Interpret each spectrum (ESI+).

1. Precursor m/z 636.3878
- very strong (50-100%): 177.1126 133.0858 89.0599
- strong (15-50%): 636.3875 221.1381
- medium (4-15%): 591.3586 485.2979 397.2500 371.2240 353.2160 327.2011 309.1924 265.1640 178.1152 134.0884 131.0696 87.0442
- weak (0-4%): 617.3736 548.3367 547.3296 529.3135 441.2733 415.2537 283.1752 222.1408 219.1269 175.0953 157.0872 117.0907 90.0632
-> Small ions: 89.0599 C4H9O2+, 87.0442 C4H7O2+. Formula: undetermined. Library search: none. tR 184 s.

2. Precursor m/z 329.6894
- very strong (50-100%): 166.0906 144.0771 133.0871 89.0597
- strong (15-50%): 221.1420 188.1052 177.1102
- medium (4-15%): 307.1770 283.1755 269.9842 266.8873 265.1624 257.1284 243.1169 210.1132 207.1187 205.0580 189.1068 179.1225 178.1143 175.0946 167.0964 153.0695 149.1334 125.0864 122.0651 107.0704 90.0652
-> Small ions: 107.0704 C4H11O3+, 89.0597 C4H9O2+. Formula: undetermined. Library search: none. tR 184 s.

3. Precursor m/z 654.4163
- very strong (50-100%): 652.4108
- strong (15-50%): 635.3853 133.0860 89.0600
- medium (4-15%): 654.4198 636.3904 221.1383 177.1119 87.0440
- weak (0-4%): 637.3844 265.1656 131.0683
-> Tentatively HO-PEG14-OH, OCCOCCOCCOCCOCCOCCOCCOCCOCCOCCOCCOCCOCCOCCO (C28H58O15, [M+NH4]+). What was isolated is the M+2 isotope of that ion. (p = 0.62). tR 184 s.

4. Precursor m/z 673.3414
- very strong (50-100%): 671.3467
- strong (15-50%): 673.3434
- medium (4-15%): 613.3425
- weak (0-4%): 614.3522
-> Tentative composition C28H58KO15+. Another ion of the same compound would help confirm this. Some main peaks are unassigned, so the spectrum may be mixed. tR 184 s.

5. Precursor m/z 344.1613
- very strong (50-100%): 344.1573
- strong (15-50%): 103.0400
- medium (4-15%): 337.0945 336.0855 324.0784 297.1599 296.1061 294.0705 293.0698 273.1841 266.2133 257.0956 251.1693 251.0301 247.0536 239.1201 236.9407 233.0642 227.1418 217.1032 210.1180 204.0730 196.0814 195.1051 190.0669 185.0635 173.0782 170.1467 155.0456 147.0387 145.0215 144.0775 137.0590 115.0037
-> Small ions: 115.0037 C4H3O4+, 103.0400 C4H7O3+. Formula: undetermined. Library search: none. tR 185 s.

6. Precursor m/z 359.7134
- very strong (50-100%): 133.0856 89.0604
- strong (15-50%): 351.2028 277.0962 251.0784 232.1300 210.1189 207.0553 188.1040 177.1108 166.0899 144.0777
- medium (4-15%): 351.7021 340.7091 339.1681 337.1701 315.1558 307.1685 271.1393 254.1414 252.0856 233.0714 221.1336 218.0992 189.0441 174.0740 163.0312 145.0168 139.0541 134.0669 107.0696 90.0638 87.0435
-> Small ions: 107.0696 C4H11O3+, 89.0604 C4H9O2+, 87.0435 C4H7O2+. Formula: undetermined. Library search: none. tR 188 s.

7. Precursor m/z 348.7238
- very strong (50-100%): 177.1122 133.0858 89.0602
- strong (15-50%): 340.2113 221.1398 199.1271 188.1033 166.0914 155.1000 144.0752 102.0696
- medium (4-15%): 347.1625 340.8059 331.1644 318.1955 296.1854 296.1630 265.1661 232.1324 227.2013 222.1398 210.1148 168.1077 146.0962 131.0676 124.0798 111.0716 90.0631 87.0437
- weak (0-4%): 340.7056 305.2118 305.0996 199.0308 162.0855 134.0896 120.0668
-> Small ions: 146.0962 C10H12N+, 89.0602 C4H9O2+, 87.0437 C4H7O2+. Formula: undetermined. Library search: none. tR 188 s.

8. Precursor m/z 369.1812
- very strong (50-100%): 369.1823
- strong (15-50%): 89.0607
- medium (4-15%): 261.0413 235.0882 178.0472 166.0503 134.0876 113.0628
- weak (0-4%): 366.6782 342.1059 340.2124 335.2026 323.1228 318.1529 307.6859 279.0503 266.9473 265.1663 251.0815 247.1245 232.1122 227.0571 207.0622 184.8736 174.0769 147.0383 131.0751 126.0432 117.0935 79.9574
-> C21H25N2O4+; most likely C21H24N2O4 as [M+H]+. No structure assigned. tR 189 s.

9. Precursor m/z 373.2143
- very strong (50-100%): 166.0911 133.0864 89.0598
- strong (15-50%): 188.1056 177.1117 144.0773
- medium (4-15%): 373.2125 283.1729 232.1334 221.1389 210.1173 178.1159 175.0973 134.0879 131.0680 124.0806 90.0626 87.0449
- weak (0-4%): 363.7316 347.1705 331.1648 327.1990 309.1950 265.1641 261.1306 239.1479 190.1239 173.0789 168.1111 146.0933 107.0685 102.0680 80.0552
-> Likely magnesium adduct ion: MgC11H33N4O8+. (p = 0.58). tR 191 s.

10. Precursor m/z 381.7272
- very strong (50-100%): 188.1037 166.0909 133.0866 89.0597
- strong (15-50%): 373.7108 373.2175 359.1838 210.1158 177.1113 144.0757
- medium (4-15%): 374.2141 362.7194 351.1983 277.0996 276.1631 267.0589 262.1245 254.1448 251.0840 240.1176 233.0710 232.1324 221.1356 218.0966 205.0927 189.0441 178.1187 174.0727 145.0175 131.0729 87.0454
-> Small ions: 89.0597 C4H9O2+. Formula: undetermined. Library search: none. tR 191 s.

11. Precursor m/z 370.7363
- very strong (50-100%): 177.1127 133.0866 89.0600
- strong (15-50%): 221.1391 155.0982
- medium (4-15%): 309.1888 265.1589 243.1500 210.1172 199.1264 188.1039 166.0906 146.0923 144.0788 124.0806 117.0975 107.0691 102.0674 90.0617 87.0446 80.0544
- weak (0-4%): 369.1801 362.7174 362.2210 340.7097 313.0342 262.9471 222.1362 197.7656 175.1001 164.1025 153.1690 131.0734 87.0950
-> Small ions: 146.0923 C5H12N3O2+, 89.0600 C4H9O2+, 87.0446 C4H7O2+. Formula: undetermined. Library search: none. tR 191 s.

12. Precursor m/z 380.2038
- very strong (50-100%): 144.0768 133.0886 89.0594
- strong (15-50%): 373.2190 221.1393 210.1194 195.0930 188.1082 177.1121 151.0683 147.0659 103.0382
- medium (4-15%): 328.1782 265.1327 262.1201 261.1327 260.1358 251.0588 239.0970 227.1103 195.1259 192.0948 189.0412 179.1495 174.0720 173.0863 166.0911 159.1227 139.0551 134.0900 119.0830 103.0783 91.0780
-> Small ions: 144.0768 C5H10N3O2+, 103.0382 C4H7O3+, 89.0594 C4H9O2+. Formula: undetermined. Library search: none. tR 193 s.

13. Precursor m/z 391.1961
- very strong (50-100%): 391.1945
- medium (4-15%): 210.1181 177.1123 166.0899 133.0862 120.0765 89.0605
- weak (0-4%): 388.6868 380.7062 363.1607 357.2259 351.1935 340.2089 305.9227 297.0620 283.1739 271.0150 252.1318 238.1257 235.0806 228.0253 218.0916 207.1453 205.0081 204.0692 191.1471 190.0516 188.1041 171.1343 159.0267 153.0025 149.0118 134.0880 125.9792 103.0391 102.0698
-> Small ions: 103.0391 C4H7O3+, 89.0605 C4H9O2+. Formula: undetermined. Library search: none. tR 193 s.

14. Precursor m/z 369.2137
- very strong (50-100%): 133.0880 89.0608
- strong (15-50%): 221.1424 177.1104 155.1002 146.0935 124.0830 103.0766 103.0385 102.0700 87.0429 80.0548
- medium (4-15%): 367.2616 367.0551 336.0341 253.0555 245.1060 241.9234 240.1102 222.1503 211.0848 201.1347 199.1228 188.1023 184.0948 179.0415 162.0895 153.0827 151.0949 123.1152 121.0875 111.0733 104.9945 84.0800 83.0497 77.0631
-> Small ions: 103.0385 C4H7O3+, 89.0608 C4H9O2+, 84.0800 C5H10N+, 83.0497 C5H7O+. Formula: undetermined. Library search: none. tR 193 s.

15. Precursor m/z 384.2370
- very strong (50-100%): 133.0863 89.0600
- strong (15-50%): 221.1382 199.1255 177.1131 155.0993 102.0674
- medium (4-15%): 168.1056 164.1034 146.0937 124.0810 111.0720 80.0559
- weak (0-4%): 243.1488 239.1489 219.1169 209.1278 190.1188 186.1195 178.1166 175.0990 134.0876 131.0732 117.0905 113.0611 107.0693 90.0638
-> Tentative composition C20H34NO6+. Another ion of the same compound would help confirm this. (p = 0.50). tR 193 s.
Peak assignments: 89.0600 C4H9O2+; 177.1131 C8H17O4+; 221.1382 C10H21O5+ loss of C10H13NO

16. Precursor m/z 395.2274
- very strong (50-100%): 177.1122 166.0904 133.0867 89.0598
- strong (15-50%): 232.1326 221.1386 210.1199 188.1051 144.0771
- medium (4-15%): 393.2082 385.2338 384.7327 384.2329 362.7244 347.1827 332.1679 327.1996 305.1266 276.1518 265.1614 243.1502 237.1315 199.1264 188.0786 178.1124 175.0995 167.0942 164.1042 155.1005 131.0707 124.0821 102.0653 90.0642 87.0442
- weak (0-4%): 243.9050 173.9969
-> Small ions: 89.0598 C4H9O2+. Formula: undetermined. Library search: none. tR 194 s.

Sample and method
Organism: Homo sapiens
Acquired on: maXis impact HD
Material: stool (fecal swab)
Extract: 90% ethanol-water
Method: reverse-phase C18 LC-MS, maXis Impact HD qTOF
Study: American Gut Phase 1 - Metabolomics
Accession: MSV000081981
